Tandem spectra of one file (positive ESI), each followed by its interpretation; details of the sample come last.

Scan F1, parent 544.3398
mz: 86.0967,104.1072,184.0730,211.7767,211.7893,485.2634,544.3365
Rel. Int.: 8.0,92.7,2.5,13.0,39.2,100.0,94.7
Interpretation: Low-mass fragments fit 104.1072 C5H14NO+, 86.0967 C5H12N+. RT = 3.8 min

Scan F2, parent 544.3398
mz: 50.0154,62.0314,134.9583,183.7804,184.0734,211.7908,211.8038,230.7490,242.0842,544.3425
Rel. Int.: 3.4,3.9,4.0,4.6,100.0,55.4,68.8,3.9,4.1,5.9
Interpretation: Composition C28H51NO7P+; not identified further. Some main peaks are unassigned, so the spectrum may be mixed. RT = 2.3 min

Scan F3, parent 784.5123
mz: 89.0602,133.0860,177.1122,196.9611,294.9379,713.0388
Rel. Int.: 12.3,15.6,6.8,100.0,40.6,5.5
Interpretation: Low-mass fragments fit 133.0860 C6H13O3+, 89.0602 C4H9O2+. RT = 1.3 min

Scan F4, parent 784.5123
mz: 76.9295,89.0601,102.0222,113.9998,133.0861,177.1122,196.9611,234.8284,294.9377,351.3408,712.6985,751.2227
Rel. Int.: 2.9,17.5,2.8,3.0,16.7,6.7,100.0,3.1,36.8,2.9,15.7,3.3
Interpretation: Low-mass fragments fit 133.0861 C6H13O3+, 89.0601 C4H9O2+. RT = 1.4 min

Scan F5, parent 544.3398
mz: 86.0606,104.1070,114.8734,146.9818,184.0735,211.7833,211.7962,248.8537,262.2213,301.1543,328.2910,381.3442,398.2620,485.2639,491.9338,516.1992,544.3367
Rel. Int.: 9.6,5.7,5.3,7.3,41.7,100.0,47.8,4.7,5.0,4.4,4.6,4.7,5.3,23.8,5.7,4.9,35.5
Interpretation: Best ion formula, uncertain: C28H51NO7P+. This scan alone may not settle the call. Some main peaks are unassigned, so the spectrum may be mixed. RT = 3.4 min

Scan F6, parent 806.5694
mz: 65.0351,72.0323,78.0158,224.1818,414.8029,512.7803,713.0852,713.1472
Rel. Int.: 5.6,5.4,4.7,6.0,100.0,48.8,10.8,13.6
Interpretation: Best ion formula, uncertain: C46H81NO8P+. Some main peaks are unassigned, so the spectrum may be mixed. RT = 0.2 min

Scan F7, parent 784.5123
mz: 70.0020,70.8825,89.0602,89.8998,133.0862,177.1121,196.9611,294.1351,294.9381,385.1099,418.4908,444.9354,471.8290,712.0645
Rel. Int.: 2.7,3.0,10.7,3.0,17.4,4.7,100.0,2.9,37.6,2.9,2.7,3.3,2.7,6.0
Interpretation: Low-mass fragments fit 133.0862 C6H13O3+, 89.0602 C4H9O2+. RT = 1.5 min

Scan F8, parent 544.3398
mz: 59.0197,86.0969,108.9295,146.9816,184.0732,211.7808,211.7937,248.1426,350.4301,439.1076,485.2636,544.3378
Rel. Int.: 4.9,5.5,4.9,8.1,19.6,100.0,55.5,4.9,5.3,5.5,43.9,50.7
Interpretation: Best ion formula, uncertain: C28H51NO7P+. This scan alone may not settle the call. Some main peaks are unassigned, so the spectrum may be mixed. RT = 3.6 min

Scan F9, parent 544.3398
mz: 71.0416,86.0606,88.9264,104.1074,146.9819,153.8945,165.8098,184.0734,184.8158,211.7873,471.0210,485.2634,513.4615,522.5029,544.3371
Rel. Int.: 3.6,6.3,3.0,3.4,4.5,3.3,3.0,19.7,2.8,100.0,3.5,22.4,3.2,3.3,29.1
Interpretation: Best ion formula, uncertain: C28H51NO7P+. This scan alone may not settle the call. Some main peaks are unassigned, so the spectrum may be mixed. RT = 3.5 min

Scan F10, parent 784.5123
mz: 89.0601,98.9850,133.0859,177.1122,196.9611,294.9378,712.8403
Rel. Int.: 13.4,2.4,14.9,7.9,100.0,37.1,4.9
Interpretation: Low-mass fragments fit 133.0859 C6H13O3+, 89.0601 C4H9O2+. RT = 1.2 min

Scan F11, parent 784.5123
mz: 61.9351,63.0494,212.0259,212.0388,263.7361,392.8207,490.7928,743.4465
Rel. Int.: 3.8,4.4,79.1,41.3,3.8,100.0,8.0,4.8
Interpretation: Best ion formula, uncertain: C42H75NO10P+. Confidence 0.59. RT = 0.2 min

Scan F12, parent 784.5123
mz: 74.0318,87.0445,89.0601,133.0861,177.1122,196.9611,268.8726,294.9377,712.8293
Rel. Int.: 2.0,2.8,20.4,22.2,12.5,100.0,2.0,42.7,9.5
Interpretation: Low-mass fragments fit 133.0861 C6H13O3+, 89.0601 C4H9O2+. RT = 1.2 min

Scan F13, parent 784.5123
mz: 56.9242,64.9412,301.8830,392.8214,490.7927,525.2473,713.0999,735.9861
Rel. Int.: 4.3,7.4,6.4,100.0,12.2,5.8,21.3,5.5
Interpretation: Best ion formula, uncertain: C42H75NO10P+. Some main peaks are unassigned, so the spectrum may be mixed. RT = 0.5 min

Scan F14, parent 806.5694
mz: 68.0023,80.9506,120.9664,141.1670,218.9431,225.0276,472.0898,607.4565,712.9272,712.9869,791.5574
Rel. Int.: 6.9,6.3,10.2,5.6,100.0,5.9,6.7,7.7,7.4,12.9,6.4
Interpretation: Best ion formula, uncertain: C46H81NO8P+. Some main peaks are unassigned, so the spectrum may be mixed. RT = 1.3 min

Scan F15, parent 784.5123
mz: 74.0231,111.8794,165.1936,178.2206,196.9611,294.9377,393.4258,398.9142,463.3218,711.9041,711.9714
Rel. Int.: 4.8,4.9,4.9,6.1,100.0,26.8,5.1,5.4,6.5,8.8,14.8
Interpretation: Best ion formula, uncertain: C42H75NO10P+. Some main peaks are unassigned, so the spectrum may be mixed. RT = 1.1 min

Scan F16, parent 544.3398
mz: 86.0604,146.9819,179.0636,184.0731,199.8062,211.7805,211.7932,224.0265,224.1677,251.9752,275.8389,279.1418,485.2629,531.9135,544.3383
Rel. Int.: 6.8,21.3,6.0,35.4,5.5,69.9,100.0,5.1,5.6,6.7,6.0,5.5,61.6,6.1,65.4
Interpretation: Best ion formula, uncertain: C28H51NO7P+. This scan alone may not settle the call. Some main peaks are unassigned, so the spectrum may be mixed. RT = 3.5 min

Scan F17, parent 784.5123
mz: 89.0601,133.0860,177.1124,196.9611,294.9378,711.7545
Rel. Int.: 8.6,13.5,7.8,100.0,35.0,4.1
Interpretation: Low-mass fragments fit 133.0860 C6H13O3+, 89.0601 C4H9O2+. RT = 1.3 min

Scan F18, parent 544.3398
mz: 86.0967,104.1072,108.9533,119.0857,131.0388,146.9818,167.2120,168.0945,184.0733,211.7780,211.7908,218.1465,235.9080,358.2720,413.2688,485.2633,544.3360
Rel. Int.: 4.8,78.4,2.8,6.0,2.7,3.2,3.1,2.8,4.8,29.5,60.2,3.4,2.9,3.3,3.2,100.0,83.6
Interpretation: Low-mass fragments fit 119.0857 C9H11+, 104.1072 C5H14NO+. RT = 3.7 min

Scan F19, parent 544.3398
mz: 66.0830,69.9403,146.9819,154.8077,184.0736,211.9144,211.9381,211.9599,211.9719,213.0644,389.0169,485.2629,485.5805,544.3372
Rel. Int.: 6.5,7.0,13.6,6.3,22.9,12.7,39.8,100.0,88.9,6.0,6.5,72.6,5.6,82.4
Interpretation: Best ion formula, uncertain: C28H51NO7P+. This scan alone may not settle the call. Some main peaks are unassigned, so the spectrum may be mixed. RT = 3.6 min

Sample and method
Organism or sample type: Saccharomyces cerevisiae
Instrument: Q Exactive
Sample metadata: method: LC-MS PRM, Q Exactive HF, C18 reverse phase; material: yeast lipid extract spiked with target lipid standards
Dataset: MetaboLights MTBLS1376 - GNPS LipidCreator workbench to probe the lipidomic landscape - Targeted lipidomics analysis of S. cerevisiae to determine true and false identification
Tags: GNPS Metabolomics MetaboLights
Accession: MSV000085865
